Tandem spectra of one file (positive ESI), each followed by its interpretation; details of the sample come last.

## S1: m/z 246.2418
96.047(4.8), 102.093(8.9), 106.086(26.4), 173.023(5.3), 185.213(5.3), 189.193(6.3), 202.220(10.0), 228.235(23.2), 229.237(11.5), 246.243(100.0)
Tentative composition C14H32NO2+. A better scan would help confirm this. RT 4.1 min.

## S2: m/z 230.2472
99.046(6.4), 107.081(5.2), 148.084(8.0), 149.085(9.0), 177.047(6.1), 212.237(35.6) <C14H30N+ (H2O lost)>, 230.246(100.0) <C14H32NO+ (precursor)>
Tentative composition C14H32NO+. RT 4.8 min.
Structure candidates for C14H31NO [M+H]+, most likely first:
- 12-(dimethylamino)dodecan-6-ol, CCCCCC(O)CCCCCCN(C)C (0.14)
- 14-aminotetradecan-1-ol, NCCCCCCCCCCCCCCO (0.08)
- none of these (0.78)

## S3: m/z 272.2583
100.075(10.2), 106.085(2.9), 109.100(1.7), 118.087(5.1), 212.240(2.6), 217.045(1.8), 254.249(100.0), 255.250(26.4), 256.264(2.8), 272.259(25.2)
Precursor loses H2O to 254.249. Ranked ion formulas (unconfirmed): C16H34NO2+ (30% of fragment height). Top candidate: [M+H]+ of C16H33NO2. Under C16H34NO2+: peaks explained: 254.249 C16H32NO+, 118.087 C5H12NO2+, 100.075 C5H10NO+. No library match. RT 4.9 min.

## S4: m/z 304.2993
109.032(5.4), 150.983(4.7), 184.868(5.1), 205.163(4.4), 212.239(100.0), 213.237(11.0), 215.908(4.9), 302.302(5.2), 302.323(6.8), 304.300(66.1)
[M]+ of C21H38N; a weak lead is Benzododecinium, CCCCCCCCCCCC[N+](C)(C)Cc1ccccc1 or something close to it. RT 5.8 min.

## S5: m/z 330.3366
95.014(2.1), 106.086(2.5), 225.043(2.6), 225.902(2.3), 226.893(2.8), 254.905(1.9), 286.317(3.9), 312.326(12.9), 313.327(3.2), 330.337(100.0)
Composition C20H44NO2+; not identified further. RT 5.8 min.

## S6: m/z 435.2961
111.045(13.6) <C6H7O2+>, 145.121(6.4), 155.070(100.0) <C8H11O3+>, 156.074(11.3), 157.086(17.9) <C8H13O3+>, 163.134(7.4) <C8H19O3+ (*OCCOCCOCCCC)>, 173.081(19.3) <C8H13O4+>, 217.109(9.6), 261.133(6.4) <C12H21O6+>, 317.198(10.3)
Likely Bis[2-(2-butoxyethoxy)ethyl] hexandioate, CCCCOCCOCCOC(=O)CCCCC(=O)OCCOCCOCCCC (C22H42O8, [M+H]+). RT 6.1 min.
Structure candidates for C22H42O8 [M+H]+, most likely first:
- Bis[2-(2-butoxyethoxy)ethyl] hexandioate, CCCCOCCOCCOC(=O)CCCCC(=O)OCCOCCOCCCC (0.73)
- bis[2-[2-(2-methylpropoxy)ethoxy]ethyl] hexanedioate, CC(C)COCCOCCOC(=O)CCCCC(=O)OCCOCCOCC(C)C (0.05)
- none of these (0.22)

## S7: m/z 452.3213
111.045(10.1), 145.122(15.1) <C8H17O2+ (*CCOCCOCCCC)>, 155.070(100.0) <C8H11O3+>, 156.073(14.9), 157.087(24.5) <C8H13O3+>, 163.134(29.3) <C8H19O3+ (*OCCOCCOCCCC)>, 173.081(20.6) <C8H13O4+>, 217.107(24.7) <C10H17O5+>, 255.160(13.3), 317.195(31.2)
Likely Bis[2-(2-butoxyethoxy)ethyl] hexandioate, CCCCOCCOCCOC(=O)CCCCC(=O)OCCOCCOCCCC (C22H42O8, [M+NH4]+). RT 6.1 min.
Structure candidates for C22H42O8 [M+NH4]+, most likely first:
- Bis[2-(2-butoxyethoxy)ethyl] hexandioate, CCCCOCCOCCOC(=O)CCCCC(=O)OCCOCCOCCCC (0.70)
- bis[2-[2-(2-methylpropoxy)ethoxy]ethyl] hexanedioate, CC(C)COCCOCCOC(=O)CCCCC(=O)OCCOCCOCC(C)C (0.07)
- bis[2-(2-butoxyethoxy)ethyl] 3-methylpentanedioate, CCCCOCCOCCOC(=O)CC(C)CC(=O)OCCOCCOCCCC (0.03)
- none of these (0.20)

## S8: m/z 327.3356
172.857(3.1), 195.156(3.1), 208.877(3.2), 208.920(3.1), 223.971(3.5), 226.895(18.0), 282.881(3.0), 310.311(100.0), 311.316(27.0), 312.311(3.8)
Ranked ion formulas (unconfirmed): C20H43N2O+ (24% of fragment height). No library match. RT 6.2 min.

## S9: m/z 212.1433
120.081(92.5) <C8H10N+ (C7H8 lost)>, 121.082(7.3), 134.095(5.8), 135.103(7.0), 149.940(10.2), 168.081(4.9) <C12H10N+ (C3H8 lost)>, 169.088(23.3) <C12H11N+•>, 170.094(30.2), 171.104(8.0), 212.143(100.0) <C15H18N+ (precursor)>
Tentative composition C15H18N+. The call may need more than this one scan. RT 6.4 min.
Structure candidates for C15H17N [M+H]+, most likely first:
- N-phenyl-4-propan-2-ylaniline, CC(C)c1ccc(Nc2ccccc2)cc1 (0.39)
- none of these (0.61)

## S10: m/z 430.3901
171.036(3.5), 311.293(100.0) <C20H39O2+>, 312.298(24.3), 313.297(3.8), 325.325(7.4), 353.179(3.4), 371.183(10.7), 372.192(4.4), 385.178(3.4), 430.392(7.6) <C25H52NO4+ (precursor)>
Tentative composition C25H52NO4+. A better scan would help confirm this. RT 6.6 min.
Structure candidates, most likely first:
- bis(2-hydroxyethyl)-methyl-(2-octadecanoyloxyethyl)azanium, CCCCCCCCCCCCCCCCCC(=O)OCC[N+](C)(CCO)CCO as [M]+ (0.49)
- 2-(2-prop-2-enoxyethoxy)ethyl octadecanoate, C=CCOCCOCCOC(=O)CCCCCCCCCCCCCCCCC as [M+NH4]+ (0.03)
- 2-[2-[2-(methylamino)ethoxy]ethoxy]ethyl octadecanoate, CCCCCCCCCCCCCCCCCC(=O)OCCOCCOCCNC as [M+H]+ (0.03)
- none of these (0.45)

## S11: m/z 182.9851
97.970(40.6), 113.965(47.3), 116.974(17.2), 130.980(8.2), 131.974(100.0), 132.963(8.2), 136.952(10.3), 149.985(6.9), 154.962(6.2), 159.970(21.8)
Reads as inorganic or metal-containing ion. RT 6.7 min.

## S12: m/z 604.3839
163.075(27.7) <C10H11O2+>, 177.127(100.0) <C12H17O+ (*Cc1cc(C)c(O)c(C(C)(C)C)c1)>, 178.128(13.2), 198.988(8.2), 207.102(36.0) <C12H15O3+>, 208.108(8.0), 217.122(9.0) <C14H17O2+>, 219.143(7.8), 263.164(37.8) <C16H23O3+ (*CCOC(=O)CCc1cc(C)c(O)c(C(C)(C)C)c1)>, 264.168(11.9)
Likely Cc1cc(CCC(=O)OCCOCCOCCOC(=O)CCc2cc(C)c(O)c(C(C)(C)C)c2)cc(C(C)(C)C)c1O (C34H50O8, [M+NH4]+). Likely class: Benzene and substituted derivatives. RT 6.9 min.
Structure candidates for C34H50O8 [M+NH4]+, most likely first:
- Cc1cc(CCC(=O)OCCOCCOCCOC(=O)CCc2cc(C)c(O)c(C(C)(C)C)c2)cc(C(C)(C)C)c1O (0.81)
- none of these (0.19)

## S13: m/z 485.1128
223.064(5.0) <C12H9FN2Na+>, 225.046(15.5), 226.045(8.2), 227.041(12.9), 299.064(7.5), 300.062(4.8), 301.061(15.2), 302.061(5.7), 303.056(4.8), 485.113(100.0) <C23H21F3N2NaO3S+ (precursor)>
Tentative composition C23H21F3N2NaO3S+. This ion alone may not settle the call. RT 7.1 min.

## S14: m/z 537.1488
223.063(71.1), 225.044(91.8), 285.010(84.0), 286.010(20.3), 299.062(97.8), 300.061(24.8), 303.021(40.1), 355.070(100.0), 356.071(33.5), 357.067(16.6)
Reads as siloxane background ion. RT 7.7 min.

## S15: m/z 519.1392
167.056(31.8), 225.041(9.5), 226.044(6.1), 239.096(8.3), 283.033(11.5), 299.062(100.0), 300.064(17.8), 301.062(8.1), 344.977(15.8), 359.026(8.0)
Reads as siloxane background ion. RT 7.7 min.

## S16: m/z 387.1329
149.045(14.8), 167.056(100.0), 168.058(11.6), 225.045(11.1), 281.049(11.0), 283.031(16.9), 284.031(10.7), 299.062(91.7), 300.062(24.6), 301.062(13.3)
By mass alone: 167.056 C6H7N4O2+, 149.045 C6H5N4O+. Formula: undetermined. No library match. RT 7.7 min.

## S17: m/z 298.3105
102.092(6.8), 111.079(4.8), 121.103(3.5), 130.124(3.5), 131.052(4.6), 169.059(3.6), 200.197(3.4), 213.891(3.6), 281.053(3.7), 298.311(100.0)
C19H40NO+; most likely C19H39NO as [M+H]+. No structure assigned. RT 7.9 min.

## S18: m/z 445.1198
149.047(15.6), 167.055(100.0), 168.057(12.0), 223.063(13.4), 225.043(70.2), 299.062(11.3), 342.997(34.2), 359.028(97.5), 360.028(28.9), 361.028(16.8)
Reads as siloxane background ion. RT 8.1 min.

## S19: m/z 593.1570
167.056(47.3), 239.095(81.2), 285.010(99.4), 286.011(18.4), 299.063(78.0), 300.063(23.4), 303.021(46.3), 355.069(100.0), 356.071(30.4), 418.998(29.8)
Reads as siloxane background ion. RT 8.1 min.

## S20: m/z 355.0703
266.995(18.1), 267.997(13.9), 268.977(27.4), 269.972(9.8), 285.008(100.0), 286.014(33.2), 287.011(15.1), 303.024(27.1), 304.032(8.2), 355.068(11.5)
Reads as siloxane background ion. RT 8.3 min.

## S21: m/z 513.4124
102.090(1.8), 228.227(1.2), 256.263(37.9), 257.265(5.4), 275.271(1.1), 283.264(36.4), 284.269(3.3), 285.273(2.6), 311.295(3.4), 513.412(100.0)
Formula: undetermined. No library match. RT 8.4 min.

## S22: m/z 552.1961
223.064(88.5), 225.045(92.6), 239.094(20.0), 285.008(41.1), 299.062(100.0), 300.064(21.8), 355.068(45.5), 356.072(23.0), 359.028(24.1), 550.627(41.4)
Reads as siloxane background ion. RT 8.7 min.

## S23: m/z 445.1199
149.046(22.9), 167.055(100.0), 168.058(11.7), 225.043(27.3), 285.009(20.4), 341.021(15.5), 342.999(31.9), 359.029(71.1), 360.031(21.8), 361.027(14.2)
Reads as siloxane background ion. RT 8.7 min.

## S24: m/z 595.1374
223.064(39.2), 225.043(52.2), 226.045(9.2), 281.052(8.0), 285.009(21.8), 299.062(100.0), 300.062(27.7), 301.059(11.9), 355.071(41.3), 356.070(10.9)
Reads as siloxane background ion. RT 8.7 min.

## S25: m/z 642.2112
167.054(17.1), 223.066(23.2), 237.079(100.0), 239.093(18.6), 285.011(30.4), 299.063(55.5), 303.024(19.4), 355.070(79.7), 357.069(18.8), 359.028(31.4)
Reads as siloxane background ion. RT 8.7 min.

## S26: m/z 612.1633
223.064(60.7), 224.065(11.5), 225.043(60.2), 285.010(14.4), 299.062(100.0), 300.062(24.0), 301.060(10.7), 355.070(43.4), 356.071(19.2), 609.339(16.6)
Reads as siloxane background ion. RT 8.8 min.

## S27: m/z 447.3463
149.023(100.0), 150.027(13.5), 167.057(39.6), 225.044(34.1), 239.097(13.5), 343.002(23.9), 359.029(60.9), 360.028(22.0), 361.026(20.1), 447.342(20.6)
[M+H]+ of C28H46O4; a weak lead is Didecyl phthalate, CCCCCCCCCCOC(=O)c1ccccc1C(=O)OCCCCCCCCCC or something close to it. Much of the strong signal is not assigned to this ion. RT 8.8 min.

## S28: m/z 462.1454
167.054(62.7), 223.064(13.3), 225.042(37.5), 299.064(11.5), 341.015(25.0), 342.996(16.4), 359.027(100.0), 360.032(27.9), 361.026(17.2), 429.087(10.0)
Reads as siloxane background ion. RT 8.8 min.

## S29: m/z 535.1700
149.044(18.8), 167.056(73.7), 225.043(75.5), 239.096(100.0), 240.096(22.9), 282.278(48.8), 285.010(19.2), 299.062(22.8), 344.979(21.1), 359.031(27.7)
Reads as siloxane background ion. RT 8.9 min.

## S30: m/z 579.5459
282.279(80.3) <C18H36NO+>, 295.276(26.1), 296.260(87.7), 299.304(18.6) <C18H39N2O+>, 309.327(17.3) <C20H41N2+>, 310.311(100.0) <C20H40NO+>, 313.286(23.7), 323.304(25.9) <C20H39N2O+>, 324.288(50.9), 341.317(17.1) <C20H41N2O2+>
C36H71N2O3+; most likely C36H70N2O3 as [M+H]+. No structure assigned. Likely class: Fatty Acyls. A better scan would help confirm this. RT 8.9 min.
Structure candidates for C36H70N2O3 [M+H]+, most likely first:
- CCCCCCCCCCCCCCCC(=O)NCCN(C(C)=O)C(=O)CCCCCCCCCCCCCCC (in silico) (0.19)
- none of these (0.81)

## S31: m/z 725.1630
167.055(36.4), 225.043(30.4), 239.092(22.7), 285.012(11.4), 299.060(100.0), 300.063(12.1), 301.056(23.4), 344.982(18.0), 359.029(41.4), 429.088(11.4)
Reads as siloxane background ion. RT 8.9 min.

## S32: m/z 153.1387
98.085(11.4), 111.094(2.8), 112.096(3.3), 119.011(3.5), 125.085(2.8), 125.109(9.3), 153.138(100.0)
Tentative composition C9H17N2+. A better scan would help confirm this. RT 9.0 min.

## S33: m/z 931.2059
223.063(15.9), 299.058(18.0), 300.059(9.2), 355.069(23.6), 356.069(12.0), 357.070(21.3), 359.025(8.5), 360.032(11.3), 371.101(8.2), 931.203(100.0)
Reads as siloxane background ion. RT 9.0 min.

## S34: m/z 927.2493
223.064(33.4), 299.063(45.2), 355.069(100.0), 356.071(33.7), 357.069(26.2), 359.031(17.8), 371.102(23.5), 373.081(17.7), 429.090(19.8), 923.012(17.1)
Reads as siloxane background ion. RT 9.0 min.

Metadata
Mass spectrometer: maXis
This injection: run type: blank; method: positive ESI, C18, maXis qTOF
Title: BileAcid - AnimalExtracts 88 positive
Keywords: bile acid, animal extract
